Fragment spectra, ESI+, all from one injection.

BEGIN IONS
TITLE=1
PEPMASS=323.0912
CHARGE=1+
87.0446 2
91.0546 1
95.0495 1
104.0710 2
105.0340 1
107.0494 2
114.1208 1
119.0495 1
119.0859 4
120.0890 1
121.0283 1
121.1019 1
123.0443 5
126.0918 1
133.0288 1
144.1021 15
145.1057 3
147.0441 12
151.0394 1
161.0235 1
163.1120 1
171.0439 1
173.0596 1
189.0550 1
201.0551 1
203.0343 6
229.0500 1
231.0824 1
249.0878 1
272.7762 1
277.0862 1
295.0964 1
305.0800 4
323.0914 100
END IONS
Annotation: Likely formula C19H14O5 ([M+H]+, ion C19H15O5+). Retention time: 3.6 min.

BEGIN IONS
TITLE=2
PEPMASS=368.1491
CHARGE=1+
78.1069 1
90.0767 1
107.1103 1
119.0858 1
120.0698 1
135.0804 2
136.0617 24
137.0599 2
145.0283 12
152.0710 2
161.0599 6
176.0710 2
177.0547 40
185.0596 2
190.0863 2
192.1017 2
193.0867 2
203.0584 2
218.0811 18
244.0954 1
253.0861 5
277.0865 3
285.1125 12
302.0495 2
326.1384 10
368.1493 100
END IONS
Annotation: Likely formula C21H21NO5 ([M+H]+, ion C21H22NO5+). Confidence 0.77. Retention time: 3.3 min.
Peak formulas, by exact mass: 135.0804 C9H11O+; 136.0617 C4H10NO4+; 137.0599 C8H9O2+; 145.0283 C9H5O2+; 152.0710 C8H10NO2+; 161.0599 C10H9O2+; 176.0710 C10H10NO2+ loss of C11H12O3; 177.0547 C10H9O3+ loss of C11H13NO2; 185.0596 C12H9O2+ loss of C9H13NO3; 190.0863 C11H12NO2+ loss of C10H10O3; 192.1017 C11H14NO2+ loss of C10H8O3; 193.0867 C11H13O3+ loss of C10H9NO2; 218.0811 C12H12NO3+ loss of C9H10O2; 253.0861 C16H13O3+ loss of C5H9NO2; 277.0865 C18H13O3+ loss of C3H9NO2; 285.1125 C17H17O4+ loss of C4H5NO; 326.1384 C19H20NO4+ loss of C2H2O; 368.1493 C21H22NO5+ precursor
Possible structures for C21H21NO5 [M+H]+ (probability): COc1cc(C=CC(=O)C=C(N)C=Cc2ccc(O)c(OC)c2)ccc1O: 0.10; none of these: 0.90

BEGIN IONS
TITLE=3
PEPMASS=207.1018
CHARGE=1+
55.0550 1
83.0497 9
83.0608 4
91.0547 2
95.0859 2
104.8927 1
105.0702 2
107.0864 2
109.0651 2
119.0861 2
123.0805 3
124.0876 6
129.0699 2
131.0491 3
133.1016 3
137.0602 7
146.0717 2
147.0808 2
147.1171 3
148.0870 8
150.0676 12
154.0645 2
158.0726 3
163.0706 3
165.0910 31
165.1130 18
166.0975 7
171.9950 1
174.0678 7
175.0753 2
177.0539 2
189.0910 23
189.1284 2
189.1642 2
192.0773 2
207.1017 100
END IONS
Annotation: Likely formula C12H14O3 ([M+H]+, ion C12H15O3+). Confidence 0.77. Retention time: 3.5 min.
Peak formulas, by exact mass: 55.0550 C4H7+ loss of C8H8O3; 83.0497 C5H7O+ loss of C7H8O2; 91.0547 C7H7+ loss of C5H8O3; 95.0859 C7H11+ loss of C5H4O3; 105.0702 C8H9+ loss of C4H6O3; 107.0864 C8H11+ loss of C4H4O3; 109.0651 C7H9O+ loss of C5H6O2; 119.0861 C9H11+ loss of C3H4O3; 123.0805 C8H11O+ loss of C4H4O2; 129.0699 C10H9+ loss of C2H6O3; 131.0491 C9H7O+ loss of C3H8O2; 133.1016 C10H13+ loss of C2H2O3; 137.0602 C8H9O2+ loss of C4H6O; 147.0808 C10H11O+ loss of C2H4O2; 150.0676 C9H10O2+•; 158.0726 C11H10O+•; 165.0910 C10H13O2+ loss of C2H2O; 174.0678 C11H10O2+•; 175.0753 C11H11O2+ loss of CH4O; 189.0910 C12H13O2+ loss of H2O; 207.1017 C12H15O3+ precursor

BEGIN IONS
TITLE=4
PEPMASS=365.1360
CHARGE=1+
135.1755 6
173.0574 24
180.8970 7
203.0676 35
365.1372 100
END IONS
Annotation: Ion formula probably C20H22NaO5+. Confidence 0.85. Retention time: 3.5 min.
Peak formulas, by exact mass: 173.0574 C9H10NaO2+ loss of C11H12O3; 203.0676 C10H12NaO3+ loss of C10H10O2; 365.1372 C20H22NaO5+ precursor

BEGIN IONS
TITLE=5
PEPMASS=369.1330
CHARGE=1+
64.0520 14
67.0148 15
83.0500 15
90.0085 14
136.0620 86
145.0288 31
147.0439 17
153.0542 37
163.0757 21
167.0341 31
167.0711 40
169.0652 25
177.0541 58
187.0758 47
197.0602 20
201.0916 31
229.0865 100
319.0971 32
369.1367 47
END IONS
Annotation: Ion formula probably C21H21O6+. Confidence 0.74. Retention time: 3.5 min.
Peak formulas, by exact mass: 83.0500 C5H7O+; 145.0288 C9H5O2+; 147.0439 C9H7O2+; 153.0542 C8H9O3+; 163.0757 C10H11O2+; 167.0341 C8H7O4+; 167.0711 C9H11O3+; 169.0652 C12H9O+; 177.0541 C10H9O3+ loss of C11H12O3; 187.0758 C12H11O2+ loss of C9H10O4; 197.0602 C13H9O2+ loss of C8H12O4; 201.0916 C13H13O2+ loss of C8H8O4; 229.0865 C14H13O3+ loss of C7H8O3; 319.0971 C20H15O4+ loss of CH6O2; 369.1367 C21H21O6+ precursor

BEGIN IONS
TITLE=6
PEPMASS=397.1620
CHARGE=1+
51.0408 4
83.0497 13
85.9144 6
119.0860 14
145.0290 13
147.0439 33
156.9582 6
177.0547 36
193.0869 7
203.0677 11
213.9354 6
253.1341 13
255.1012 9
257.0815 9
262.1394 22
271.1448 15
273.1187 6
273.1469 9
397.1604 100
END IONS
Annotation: Small ions: 119.0860 C9H11+, 83.0497 C5H7O+. Formula: undetermined. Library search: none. Retention time: 3.6 min.

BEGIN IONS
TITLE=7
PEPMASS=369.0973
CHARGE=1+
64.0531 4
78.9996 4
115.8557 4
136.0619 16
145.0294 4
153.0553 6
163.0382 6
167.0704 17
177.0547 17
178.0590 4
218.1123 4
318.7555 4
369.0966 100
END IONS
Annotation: Small ions: 153.0553 C8H9O3+, 136.0619 C5H6N5+. Ranked ion formulas (unconfirmed): C13H17N6O5S+, score 0.19. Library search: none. Retention time: 3.4 min.

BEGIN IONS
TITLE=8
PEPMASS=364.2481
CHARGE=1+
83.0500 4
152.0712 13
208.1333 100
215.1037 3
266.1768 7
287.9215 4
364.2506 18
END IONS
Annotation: Ion formula probably C21H34NO4+. Confidence 0.85. Retention time: 3.4 min.
Peak formulas, by exact mass: 83.0500 C5H7O+; 152.0712 C8H10NO2+; 208.1333 C12H18NO2+ loss of C9H16O2; 364.2506 C21H34NO4+ precursor

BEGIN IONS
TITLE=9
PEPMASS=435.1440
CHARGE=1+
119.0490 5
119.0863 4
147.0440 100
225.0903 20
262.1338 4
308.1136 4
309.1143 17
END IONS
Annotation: Formula: undetermined. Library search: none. Retention time: 3.6 min.

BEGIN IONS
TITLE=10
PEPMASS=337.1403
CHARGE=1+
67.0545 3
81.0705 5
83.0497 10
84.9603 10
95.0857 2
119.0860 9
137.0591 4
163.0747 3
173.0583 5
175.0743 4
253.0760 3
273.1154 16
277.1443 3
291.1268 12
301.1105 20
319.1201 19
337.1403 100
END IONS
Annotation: Ion formula probably C19H22NaO4+. This ion alone may not settle the call. Retention time: 3.5 min.

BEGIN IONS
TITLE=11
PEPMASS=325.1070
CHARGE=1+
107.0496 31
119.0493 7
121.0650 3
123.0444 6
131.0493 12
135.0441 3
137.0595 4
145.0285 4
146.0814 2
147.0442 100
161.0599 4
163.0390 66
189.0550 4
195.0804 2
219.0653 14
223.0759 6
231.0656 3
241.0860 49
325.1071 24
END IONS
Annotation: [M+H]+ of C19H16O5; a weak lead is O=C(C=Cc1ccc(O)cc1)CC(=O)C=Cc1ccc(O)c(O)c1 or something close to it. Class: Diarylheptanoids. Confidence 0.52. Retention time: 3.5 min.
Peak formulas, by exact mass: 107.0496 C7H7O+; 119.0493 C8H7O+; 123.0444 C7H7O2+; 131.0493 C9H7O+ loss of C10H10O4; 137.0595 C8H9O2+ loss of C11H8O3; 147.0442 C9H7O2+ loss of C10H10O3; 163.0390 C9H7O3+ loss of C10H10O2; 189.0550 C11H9O3+ loss of C8H8O2; 219.0653 C12H11O4+ loss of C7H6O; 223.0759 C15H11O2+ loss of C4H6O3; 241.0860 C15H13O3+ loss of C4H4O2; 325.1071 C19H17O5+ precursor
Possible structures for C19H16O5 [M+H]+ (probability): O=C(C=Cc1ccc(O)cc1)CC(=O)C=Cc1ccc(O)c(O)c1: 0.32; O=C(C=Cc1ccccc1O)C=C(O)C=Cc1ccc(O)c(O)c1: 0.06; O=C(C=Cc1ccc(O)cc1)CC(=O)C=Cc1c(O)cccc1O: 0.04; none of these: 0.58

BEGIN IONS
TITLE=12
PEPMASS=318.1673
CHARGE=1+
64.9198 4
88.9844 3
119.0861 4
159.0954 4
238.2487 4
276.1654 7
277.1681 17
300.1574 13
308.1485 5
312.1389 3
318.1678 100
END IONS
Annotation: Ion formula probably C16H25NNaO4+. Confidence 0.71. Retention time: 3.3 min.
Peak formulas, by exact mass: 88.9844 H2NaO4+; 119.0861 C9H11+ loss of C7H14NNaO4; 277.1681 C16H23NO3+•; 300.1574 C16H23NNaO3+ loss of H2O; 318.1678 C16H25NNaO4+ precursor
Possible structures for C16H25NO4 [M+Na]+ (probability): Serratanidine, CC1(O)CC(O)C23CCCN4CCCC42C(=O)CC3C1O: 0.11; none of these: 0.89

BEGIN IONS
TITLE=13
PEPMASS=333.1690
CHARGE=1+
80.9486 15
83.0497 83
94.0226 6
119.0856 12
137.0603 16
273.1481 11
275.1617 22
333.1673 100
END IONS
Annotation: Precursor loses C2H4O2 to 273.1481. Ranked ion formulas (unconfirmed): C19H25O5+, score 0.61. If right, neutral C19H24O5, [M+H]+. If C19H25O5+: assigned ions: 273.1481 C17H21O3+, 137.0603 C8H9O2+, 119.0856 C9H11+, 83.0497 C5H7O+. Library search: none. Retention time: 3.6 min.

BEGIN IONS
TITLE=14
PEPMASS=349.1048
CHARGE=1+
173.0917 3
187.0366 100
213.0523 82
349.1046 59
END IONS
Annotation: Ion formula probably C19H18NaO5+. Confidence 0.88. Retention time: 3.3 min.
Peak formulas, by exact mass: 187.0366 C9H8NaO3+ loss of C10H10O2; 213.0523 C11H10NaO3+ loss of C8H8O2; 349.1046 C19H18NaO5+ precursor

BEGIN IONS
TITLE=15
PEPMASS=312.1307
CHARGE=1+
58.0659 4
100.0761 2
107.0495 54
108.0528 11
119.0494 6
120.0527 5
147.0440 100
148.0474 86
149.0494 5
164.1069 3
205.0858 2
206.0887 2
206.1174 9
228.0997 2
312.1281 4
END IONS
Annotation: Ion formula probably C19H19O4+. What was isolated is the M+1 isotope of that ion. Confidence 0.74. Retention time: 3.7 min.

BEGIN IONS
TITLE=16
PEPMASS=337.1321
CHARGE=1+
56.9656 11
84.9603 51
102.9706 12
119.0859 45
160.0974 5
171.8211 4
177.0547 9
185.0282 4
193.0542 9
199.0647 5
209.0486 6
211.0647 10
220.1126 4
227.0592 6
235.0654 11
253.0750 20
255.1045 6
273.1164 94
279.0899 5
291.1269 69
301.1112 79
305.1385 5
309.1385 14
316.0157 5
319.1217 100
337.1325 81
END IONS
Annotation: Precursor loses H2O to 319.1217, 2 H2O to 301.1112, CH2O2 to 291.1269, CH2O2 + H2O to 273.1164. Small ions: 119.0859 C9H11+. Ranked ion formulas (unconfirmed): C14H25O7S+, score 0.17; C15H21N4O3S+, score 0.09. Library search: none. Retention time: 3.4 min.

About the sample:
Organism listed for the study: Homo sapiens
Acquired on: Q Exactive
Sample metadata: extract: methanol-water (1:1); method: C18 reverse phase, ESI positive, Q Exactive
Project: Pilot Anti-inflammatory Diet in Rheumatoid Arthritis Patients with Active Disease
Keywords: rheumatoid arthritis, diet
